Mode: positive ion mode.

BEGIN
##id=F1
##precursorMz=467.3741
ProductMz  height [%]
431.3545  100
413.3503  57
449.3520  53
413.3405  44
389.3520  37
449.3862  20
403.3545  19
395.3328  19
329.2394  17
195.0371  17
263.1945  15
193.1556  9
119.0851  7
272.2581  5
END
Precursor loses 2 H2O to 431.3545. By mass alone: 119.0851 C9H11+. RT = 1.2 min

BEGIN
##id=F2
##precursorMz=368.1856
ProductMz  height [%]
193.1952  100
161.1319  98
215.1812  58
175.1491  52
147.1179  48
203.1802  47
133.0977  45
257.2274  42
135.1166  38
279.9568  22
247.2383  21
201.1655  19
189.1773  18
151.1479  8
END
Ion formula probably C22H26NO4+. RT = 10.9 min

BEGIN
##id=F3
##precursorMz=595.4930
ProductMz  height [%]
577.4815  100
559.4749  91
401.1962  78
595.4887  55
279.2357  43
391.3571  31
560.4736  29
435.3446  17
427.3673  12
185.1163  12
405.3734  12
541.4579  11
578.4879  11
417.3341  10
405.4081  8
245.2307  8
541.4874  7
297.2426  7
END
Ion C36H67O6+, likely [M+H]+ of C36H66O6; structure open. (p = 0.84). RT = 2.6 min.
Annotated peaks: 297.2426: C18H33O3+; 391.3571: C26H47O2+; 405.3734: C27H49O2+; 405.4081: C28H53O+; 559.4749: C36H63O4+ (2 H2O lost); 577.4815: C36H65O5+ (H2O lost); 578.4879: C36H66O5+•; 595.4887: precursor
Structure candidates for C36H66O6 [M+H]+, most likely first: CCCCCCC(O)CC=CCCCCCCC(C(=O)O)C(=CCC(O)CCCCCC)CCCCCCCC(=O)O, p=5%; CCCCCCC(O)CC=CCCCCCCC(C(=O)O)C(=CCCCCCCCCO)CCCCCCCC(=O)O, p=4%; other, p=91%

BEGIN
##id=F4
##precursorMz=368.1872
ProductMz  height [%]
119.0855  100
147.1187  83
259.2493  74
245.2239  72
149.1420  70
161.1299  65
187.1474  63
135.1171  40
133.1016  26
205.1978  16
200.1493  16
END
Ion formula probably C22H26NO4+. A better scan would help confirm this. RT = 10.5 min

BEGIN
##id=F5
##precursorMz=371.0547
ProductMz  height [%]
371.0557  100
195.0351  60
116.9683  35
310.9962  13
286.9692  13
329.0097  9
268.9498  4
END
Likely metal adduct ion. (p = 0.78). RT = 7.4 min

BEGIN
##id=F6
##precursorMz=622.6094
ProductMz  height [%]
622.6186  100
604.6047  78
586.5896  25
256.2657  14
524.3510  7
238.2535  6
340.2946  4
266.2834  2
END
Precursor loses 2 H2O to 586.5896. Candidate ion formulas, none certain: C40H80NO3+ 0.41. RT = 8.2 min

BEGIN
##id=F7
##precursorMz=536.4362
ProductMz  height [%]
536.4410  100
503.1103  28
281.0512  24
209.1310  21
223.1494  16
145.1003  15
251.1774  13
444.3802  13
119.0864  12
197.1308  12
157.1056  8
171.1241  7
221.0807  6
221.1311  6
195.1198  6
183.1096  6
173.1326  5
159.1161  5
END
By mass alone: 173.1326 C13H17+, 171.1241 C7H15N4O+, 159.1161 C12H15+, 119.0864 C9H11+. RT = 9.4 min

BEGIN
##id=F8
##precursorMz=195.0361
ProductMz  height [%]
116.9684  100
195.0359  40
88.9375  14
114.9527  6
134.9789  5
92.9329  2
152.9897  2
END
Likely inorganic or metal-containing ion. (p = 0.80). RT = 3.1 min

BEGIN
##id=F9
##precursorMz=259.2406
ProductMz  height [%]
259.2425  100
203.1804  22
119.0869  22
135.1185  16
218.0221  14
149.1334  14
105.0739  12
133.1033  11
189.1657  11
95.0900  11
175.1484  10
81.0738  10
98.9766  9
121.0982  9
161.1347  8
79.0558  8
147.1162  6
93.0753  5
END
Ion formula probably C19H31+. A better scan would help confirm this. RT = 10.7 min

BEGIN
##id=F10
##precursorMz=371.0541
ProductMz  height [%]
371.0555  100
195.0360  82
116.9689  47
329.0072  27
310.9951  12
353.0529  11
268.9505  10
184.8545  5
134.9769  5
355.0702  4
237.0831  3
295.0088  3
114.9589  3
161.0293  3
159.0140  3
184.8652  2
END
Likely metal adduct ion. (p = 0.78). RT = 8.5 min

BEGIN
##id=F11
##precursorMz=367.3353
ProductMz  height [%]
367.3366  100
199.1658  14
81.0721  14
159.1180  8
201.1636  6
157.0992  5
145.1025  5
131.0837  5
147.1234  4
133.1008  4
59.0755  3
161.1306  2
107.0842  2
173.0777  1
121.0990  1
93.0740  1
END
Composition C27H43+; not identified further. A better scan would help confirm this. RT = 9.3 min

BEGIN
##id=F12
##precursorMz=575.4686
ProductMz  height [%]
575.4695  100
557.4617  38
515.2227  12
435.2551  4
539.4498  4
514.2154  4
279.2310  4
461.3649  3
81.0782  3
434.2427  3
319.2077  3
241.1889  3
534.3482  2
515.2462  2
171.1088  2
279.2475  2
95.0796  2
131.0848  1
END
Ion formula probably C36H63O5+. A better scan would help confirm this. RT = 1.9 min

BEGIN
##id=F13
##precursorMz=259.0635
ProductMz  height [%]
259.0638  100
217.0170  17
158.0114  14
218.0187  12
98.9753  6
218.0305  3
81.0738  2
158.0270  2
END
Probably not a sample metabolite as such: iron adduct ion, FeC13H17NO+. (p = 0.67). RT = 11.4 min

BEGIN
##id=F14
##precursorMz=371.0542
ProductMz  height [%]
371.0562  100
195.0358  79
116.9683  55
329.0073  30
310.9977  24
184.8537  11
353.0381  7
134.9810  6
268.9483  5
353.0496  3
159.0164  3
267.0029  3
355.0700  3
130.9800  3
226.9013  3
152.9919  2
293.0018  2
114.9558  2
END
Likely metal adduct ion. (p = 0.78). RT = 8.4 min

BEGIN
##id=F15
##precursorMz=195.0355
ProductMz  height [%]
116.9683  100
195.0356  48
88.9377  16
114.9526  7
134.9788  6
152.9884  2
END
Likely inorganic or metal-containing ion. (p = 0.80). RT = 1.2 min

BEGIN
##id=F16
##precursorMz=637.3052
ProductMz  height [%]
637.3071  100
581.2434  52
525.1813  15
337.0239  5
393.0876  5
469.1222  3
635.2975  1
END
Ion formula probably C33H51O8P2+. Another ion of the same compound would help confirm this. (p = 0.76). RT = 2.8 min.
Annotated peaks: 337.0239: C11H15O8P2+; 393.0876: C15H23O8P2+; 525.1813: C25H35O8P2+; 581.2434: C29H43O8P2+ (C4H8 lost); 637.3071: precursor

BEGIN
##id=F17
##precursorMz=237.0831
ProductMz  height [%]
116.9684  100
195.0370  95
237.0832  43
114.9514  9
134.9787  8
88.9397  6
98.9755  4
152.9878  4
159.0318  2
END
Probably not a sample metabolite as such: calcium adduct ion, CaC8H21O3S+. (p = 0.93). RT = 3.0 min

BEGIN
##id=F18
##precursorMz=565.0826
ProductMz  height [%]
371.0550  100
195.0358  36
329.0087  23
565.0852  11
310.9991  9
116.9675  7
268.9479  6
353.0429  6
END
Candidate ion formulas, none certain: C27H22N2O8PS+ 0.12. RT = 8.5 min

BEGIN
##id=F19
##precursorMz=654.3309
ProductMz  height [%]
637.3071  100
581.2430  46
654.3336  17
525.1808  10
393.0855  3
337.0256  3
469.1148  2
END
[M+NH4]+ of C33H50O8P2; best candidate, uncertain: CC(C)(C)c1ccc(OP2(=O)OCC3(CO2)COP(=O)(Oc2ccc(C(C)(C)C)cc2C(C)(C)C)OC3)c(C(C)(C)C)c1. (p = 0.63). RT = 2.8 min.
Annotated peaks: 525.1808: C25H35O8P2+; 581.2430: C29H43O8P2+ (C4H11N lost); 637.3071: C33H51O8P2+ (NH3 lost); 654.3336: precursor
Structure candidates for C33H50O8P2 [M+NH4]+, most likely first: CC(C)(C)c1ccc(OP2(=O)OCC3(CO2)COP(=O)(Oc2ccc(C(C)(C)C)cc2C(C)(C)C)OC3)c(C(C)(C)C)c1, p=63%; other, p=37%

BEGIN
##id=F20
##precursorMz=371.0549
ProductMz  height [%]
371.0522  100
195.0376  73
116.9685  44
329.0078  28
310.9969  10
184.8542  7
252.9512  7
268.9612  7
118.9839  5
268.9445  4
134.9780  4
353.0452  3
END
Likely metal adduct ion. (p = 0.78). RT = 8.1 min

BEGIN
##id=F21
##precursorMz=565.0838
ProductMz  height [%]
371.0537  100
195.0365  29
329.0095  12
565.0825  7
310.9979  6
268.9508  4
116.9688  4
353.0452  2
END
Candidate ion formulas, none certain: C16H27N2O16P2+ 0.36. RT = 3.7 min

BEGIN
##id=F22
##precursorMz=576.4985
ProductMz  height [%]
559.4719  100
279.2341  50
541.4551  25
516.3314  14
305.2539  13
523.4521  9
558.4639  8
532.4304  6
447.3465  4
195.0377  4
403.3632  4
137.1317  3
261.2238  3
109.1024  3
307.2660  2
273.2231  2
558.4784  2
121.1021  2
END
Ion formula probably C36H66NO4+. A better scan would help confirm this. RT = 3.9 min

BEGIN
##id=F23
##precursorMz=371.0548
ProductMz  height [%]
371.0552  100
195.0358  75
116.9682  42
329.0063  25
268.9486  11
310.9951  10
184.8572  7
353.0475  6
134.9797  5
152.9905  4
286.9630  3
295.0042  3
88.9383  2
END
Likely metal adduct ion. (p = 0.78). RT = 3.7 min

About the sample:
Species: Homo sapiens
Sample metadata: material: plasma; method: QTOF positive mode
Title: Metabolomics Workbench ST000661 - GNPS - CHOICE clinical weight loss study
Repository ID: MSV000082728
